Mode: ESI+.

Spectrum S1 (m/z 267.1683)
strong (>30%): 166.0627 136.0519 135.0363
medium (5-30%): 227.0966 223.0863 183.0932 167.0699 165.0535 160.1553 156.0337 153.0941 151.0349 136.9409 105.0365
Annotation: [M+H]+ of C14H22N2O3; best candidate, uncertain: Trimetazidine, COc1ccc(CN2CCNCC2)c(OC)c1OC. Some main peaks are unassigned, so the spectrum may be mixed. Retention time: 0.9 min.

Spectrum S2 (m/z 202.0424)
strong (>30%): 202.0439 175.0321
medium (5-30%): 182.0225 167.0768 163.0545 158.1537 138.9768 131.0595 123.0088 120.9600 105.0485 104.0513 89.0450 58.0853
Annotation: [M+H]+ of C10H7N3S; best candidate, uncertain: Thiabendazole, c1ccc2[nH]c(-c3cscn3)nc2c1. Some main peaks are unassigned, so the spectrum may be mixed. Retention time: 1.0 min.

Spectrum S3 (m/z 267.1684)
strong (>30%): 181.0843 [C10H13O3+ (piece *Cc1ccc(OC)c(OC)c1OC)] 166.0620 136.0524 135.0462
medium (5-30%): 170.9221 168.0691 167.0643 165.0530 [C9H9O3+] 151.0395 [C8H7O3+] 141.1512 136.9782 135.0192 114.9919 96.9356
Annotation: Likely Trimetazidine, COc1ccc(CN2CCNCC2)c(OC)c1OC (C14H22N2O3, [M+H]+). Class: Benzene and substituted derivatives. Retention time: 1.2 min.
Possible structures for C14H22N2O3 [M+H]+ (probability): 0.81 Trimetazidine, COc1ccc(CN2CCNCC2)c(OC)c1OC | 0.19 other

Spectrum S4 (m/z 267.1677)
strong (>30%): 181.0852 [C10H13O3+ loss of C4H10N2] 166.0610 136.0524
medium (5-30%): 221.1046 182.0863 167.0638 151.0380 [C8H7O3+] 137.0525 135.0443 [C8H7O2+] 123.0795 [C8H11O+] 121.0302 119.0512 106.0375 85.0657 [C5H9O+]
Annotation: [M+H]+ of C14H22N2O3; best candidate, uncertain: Trimetazidine, COc1ccc(CN2CCNCC2)c(OC)c1OC. Retention time: 1.2 min.
Possible structures for C14H22N2O3 [M+H]+ (probability): 0.61 Trimetazidine, COc1ccc(CN2CCNCC2)c(OC)c1OC | 0.39 other

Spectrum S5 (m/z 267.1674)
strong (>30%): 166.0603 151.0384 [C8H7O3+] 136.0511
medium (5-30%): 221.8984 181.0894 167.0649 165.0558 [C9H9O3+] 156.9247 138.0614 135.0432 [C8H7O2+] 123.0486 121.0608 [C3H9N2O3+] 121.0270 [C7H5O2+] 97.0825
Annotation: Likely Trimetazidine, COc1ccc(CN2CCNCC2)c(OC)c1OC (C14H22N2O3, [M+H]+). Class: Benzene and substituted derivatives. Retention time: 1.3 min.
Possible structures for C14H22N2O3 [M+H]+ (probability): 0.83 Trimetazidine, COc1ccc(CN2CCNCC2)c(OC)c1OC | 0.17 other

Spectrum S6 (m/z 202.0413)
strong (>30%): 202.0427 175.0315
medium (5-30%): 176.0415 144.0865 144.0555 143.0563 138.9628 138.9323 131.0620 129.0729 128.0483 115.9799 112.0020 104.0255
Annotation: Likely Thiabendazole, c1ccc2[nH]c(-c3cscn3)nc2c1 (C10H7N3S, [M+H]+). Retention time: 1.3 min.

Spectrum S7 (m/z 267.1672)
strong (>30%): 166.0620
medium (5-30%): 181.0871 [C10H13O3+ (piece *Cc1ccc(OC)c(OC)c1OC)] 167.0649 165.0542 [C9H9O3+] 151.0388 [C8H7O3+] 136.0512 135.0434 [C8H7O2+] 123.0785 [C8H11O+] 123.0421 [C7H7O2+] 121.0273 [C7H5O2+] 108.0544 91.0553 [C7H7+ benzyl/tropylium]
weak (<5%): 150.0652 122.0396
Annotation: Likely Trimetazidine, COc1ccc(CN2CCNCC2)c(OC)c1OC (C14H22N2O3, [M+H]+). Retention time: 1.8 min.
Possible structures for C14H22N2O3 [M+H]+ (probability): 0.87 Trimetazidine, COc1ccc(CN2CCNCC2)c(OC)c1OC | 0.13 other

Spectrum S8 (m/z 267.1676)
strong (>30%): 181.0859 [C10H13O3+ (piece *Cc1ccc(OC)c(OC)c1OC)] 166.0631 136.0522
medium (5-30%): 167.0664 165.0539 [C9H9O3+] 151.0389 [C8H7O3+] 137.0596 [C8H9O2+] 135.0439 [C8H7O2+] 123.0800 [C8H11O+] 121.0285 [C7H5O2+] 108.0611
weak (<5%): 133.0260 106.0399 91.0569
Annotation: Likely Trimetazidine, COc1ccc(CN2CCNCC2)c(OC)c1OC (C14H22N2O3, [M+H]+). Retention time: 1.8 min.
Possible structures for C14H22N2O3 [M+H]+ (probability): 0.87 Trimetazidine, COc1ccc(CN2CCNCC2)c(OC)c1OC | 0.13 other

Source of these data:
Instrument: maXis
Dose: 10 µM
Extract: methanol
Run type: standard
Dataset: NIH Pharmacologically Active Library
